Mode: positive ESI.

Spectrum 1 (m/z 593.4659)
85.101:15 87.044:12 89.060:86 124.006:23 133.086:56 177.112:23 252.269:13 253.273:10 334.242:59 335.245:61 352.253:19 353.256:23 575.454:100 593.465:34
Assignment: Ion formula C32H66NO6S+; adduct and structure open. Class: Fatty Acyls. The selected precursor is its M+1 isotope peak. The spectrum may be mixed. RT 235 s. Collision energy 35.

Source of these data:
Sample origin: Homo sapiens
Acquired on: Obitrap ID-X Tribrid
Method: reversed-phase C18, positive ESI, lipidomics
Decomposition stage: Skeletonised
Time: 219 days post-mortem
Material: tibial bone
Clinical group: deceased body donor
Data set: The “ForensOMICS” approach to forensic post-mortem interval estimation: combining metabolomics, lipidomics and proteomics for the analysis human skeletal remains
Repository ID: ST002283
